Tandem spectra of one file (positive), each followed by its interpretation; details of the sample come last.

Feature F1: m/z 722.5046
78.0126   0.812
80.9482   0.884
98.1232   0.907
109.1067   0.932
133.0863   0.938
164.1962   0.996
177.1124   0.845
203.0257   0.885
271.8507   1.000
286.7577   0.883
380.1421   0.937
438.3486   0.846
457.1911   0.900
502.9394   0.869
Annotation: Tentative composition C37H72NO12+. This scan alone may not settle the call. Some main peaks are unassigned, so the spectrum may be mixed. tR 245 s. Collision energy 23.

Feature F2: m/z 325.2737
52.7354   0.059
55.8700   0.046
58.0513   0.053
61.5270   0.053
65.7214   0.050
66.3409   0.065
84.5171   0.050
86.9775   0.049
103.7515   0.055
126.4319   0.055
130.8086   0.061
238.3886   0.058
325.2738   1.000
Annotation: Composition C20H37O3+; not identified further. This scan alone may not settle the call. tR 245 s. Collision energy 23.

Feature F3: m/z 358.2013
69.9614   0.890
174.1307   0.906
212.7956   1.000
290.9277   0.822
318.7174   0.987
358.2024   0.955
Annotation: Composition C21H28NO4+; not identified further. This scan alone may not settle the call. tR 245 s. Collision energy 23.

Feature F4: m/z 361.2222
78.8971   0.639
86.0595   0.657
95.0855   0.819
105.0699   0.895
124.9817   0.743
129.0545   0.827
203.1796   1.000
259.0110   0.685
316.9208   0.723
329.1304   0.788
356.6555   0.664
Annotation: Composition C18H33O7+; not identified further. This scan alone may not settle the call. The spectrum may be mixed. tR 247 s. Collision energy 23.

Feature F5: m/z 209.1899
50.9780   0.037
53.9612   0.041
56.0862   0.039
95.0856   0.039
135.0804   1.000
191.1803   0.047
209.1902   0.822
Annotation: Tentative composition C14H25O+. This scan alone may not settle the call. The spectrum may be mixed. tR 247 s. Collision energy 23.

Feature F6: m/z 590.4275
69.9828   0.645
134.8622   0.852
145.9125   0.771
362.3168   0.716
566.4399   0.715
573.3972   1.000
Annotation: Tentative composition C31H60NO9+. This scan alone may not settle the call. tR 247 s. Collision energy 23.

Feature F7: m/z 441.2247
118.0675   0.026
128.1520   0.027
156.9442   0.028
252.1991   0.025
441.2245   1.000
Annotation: Tentative composition C24H34NaO6+. This ion alone may not settle the call. tR 248 s. Collision energy 23.

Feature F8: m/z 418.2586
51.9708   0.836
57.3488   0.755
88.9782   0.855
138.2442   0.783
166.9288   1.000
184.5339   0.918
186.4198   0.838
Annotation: Tentative composition C24H36NO5+. This ion alone may not settle the call. Some main peaks are unassigned, so the spectrum may be mixed. tR 248 s. Collision energy 23.

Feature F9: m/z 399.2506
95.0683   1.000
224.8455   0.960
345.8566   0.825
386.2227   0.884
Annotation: Tentative composition C18H40O7P+. This scan alone may not settle the call. The spectrum may be mixed. tR 249 s. Collision energy 23.

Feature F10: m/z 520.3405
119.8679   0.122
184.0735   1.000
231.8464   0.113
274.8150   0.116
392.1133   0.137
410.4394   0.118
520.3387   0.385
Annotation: Tentatively the lipid LPC 18:2 (C26H50NO7P, [M+H]+). This scan alone may not settle the call. (p = 0.59). tR 250 s. Collision energy 23.

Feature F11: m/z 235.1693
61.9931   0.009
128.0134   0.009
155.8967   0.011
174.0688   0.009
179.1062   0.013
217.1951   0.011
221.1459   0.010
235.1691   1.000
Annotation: Likely formula C15H22O2 ([M+H]+, ion C15H23O2+). tR 250 s. Collision energy 23.

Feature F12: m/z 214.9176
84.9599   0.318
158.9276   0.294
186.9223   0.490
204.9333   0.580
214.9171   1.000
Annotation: Likely inorganic or metal-containing ion. (p = 0.80). tR 250 s. Collision energy 23.

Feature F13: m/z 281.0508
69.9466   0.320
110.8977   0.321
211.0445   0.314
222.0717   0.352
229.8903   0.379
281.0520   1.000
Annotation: Likely inorganic or metal-containing ion. (p = 0.65). tR 250 s. Collision energy 23.

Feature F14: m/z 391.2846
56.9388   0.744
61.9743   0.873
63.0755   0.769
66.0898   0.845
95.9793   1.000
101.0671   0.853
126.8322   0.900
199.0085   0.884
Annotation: Tentative composition C24H39O4+. This scan alone may not settle the call. Some main peaks are unassigned, so the spectrum may be mixed. tR 251 s. Collision energy 23.

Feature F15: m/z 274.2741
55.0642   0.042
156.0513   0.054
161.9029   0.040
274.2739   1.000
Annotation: Tentative composition C16H36NO2+. tR 251 s. Collision energy 23.

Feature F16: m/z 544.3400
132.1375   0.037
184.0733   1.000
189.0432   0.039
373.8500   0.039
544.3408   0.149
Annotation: Tentatively the lipid LPC 20:4 (C28H50NO7P, [M+H]+). (p = 0.56). tR 252 s. Collision energy 23.

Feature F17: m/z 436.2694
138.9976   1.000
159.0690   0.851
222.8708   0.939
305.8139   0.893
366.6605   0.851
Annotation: Tentative composition C24H38NO6+. This scan alone may not settle the call. Some main peaks are unassigned, so the spectrum may be mixed. tR 253 s. Collision energy 23.

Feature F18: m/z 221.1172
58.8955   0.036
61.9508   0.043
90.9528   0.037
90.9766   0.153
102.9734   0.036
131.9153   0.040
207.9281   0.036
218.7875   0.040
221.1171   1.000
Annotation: Tentative composition C13H17O3+. This scan alone may not settle the call. tR 254 s. Collision energy 23.

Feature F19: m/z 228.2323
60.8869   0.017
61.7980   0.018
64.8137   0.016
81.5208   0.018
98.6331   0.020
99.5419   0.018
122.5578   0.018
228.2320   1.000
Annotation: Composition C14H30NO+; not identified further. This scan alone may not settle the call. tR 254 s. Collision energy 23.

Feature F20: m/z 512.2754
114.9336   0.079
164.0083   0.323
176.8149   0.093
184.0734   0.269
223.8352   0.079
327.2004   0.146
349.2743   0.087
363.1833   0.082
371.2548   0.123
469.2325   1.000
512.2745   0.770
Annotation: Main product ions: 469.2325 C22H39NaO7P+, 349.2743 C22H37O3+, 164.0083 C2H8NNaO4P+. Tentative composition C24H44NNaO7P+. Likely class: Glycerophospholipids. (p = 0.82). tR 255 s. Collision energy 23.

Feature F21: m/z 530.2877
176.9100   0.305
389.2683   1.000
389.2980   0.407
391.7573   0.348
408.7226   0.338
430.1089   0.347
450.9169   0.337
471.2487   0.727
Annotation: Tentative composition C26H45NO8P+. This scan alone may not settle the call. tR 255 s. Collision energy 23.

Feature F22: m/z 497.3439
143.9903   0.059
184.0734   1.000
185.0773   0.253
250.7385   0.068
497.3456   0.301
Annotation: Tentative composition C24H51NO7P+. What was isolated is the M+1 isotope of that ion. (p = 0.86). tR 257 s. Collision energy 23.

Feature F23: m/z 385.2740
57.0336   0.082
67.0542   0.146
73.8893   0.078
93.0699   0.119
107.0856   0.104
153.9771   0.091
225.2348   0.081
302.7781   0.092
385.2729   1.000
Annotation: Composition C25H37O3+; not identified further. This scan alone may not settle the call. (p = 0.97). tR 257 s. Collision energy 23.

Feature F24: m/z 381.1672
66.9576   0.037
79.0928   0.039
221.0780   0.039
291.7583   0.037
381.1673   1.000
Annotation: Tentative composition C21H26NaO5+. This ion alone may not settle the call. tR 258 s. Collision energy 23.

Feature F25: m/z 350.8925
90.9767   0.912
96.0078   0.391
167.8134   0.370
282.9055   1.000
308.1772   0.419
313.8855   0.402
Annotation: Likely inorganic or metal-containing ion. (p = 0.65). tR 258 s. Collision energy 23.

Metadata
Species: Homo sapiens
Acquired on: Thermo Orbitrap Exploris 240
Study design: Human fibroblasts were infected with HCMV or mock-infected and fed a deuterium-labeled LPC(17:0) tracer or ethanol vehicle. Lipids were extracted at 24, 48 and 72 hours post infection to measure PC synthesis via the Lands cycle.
Treatment: mock infection
Material: cultured fibroblast cells
Time: 72 hours post infection
Strain: HFF-hTERT fibroblasts
This injection: infection status: Uninfected
Project: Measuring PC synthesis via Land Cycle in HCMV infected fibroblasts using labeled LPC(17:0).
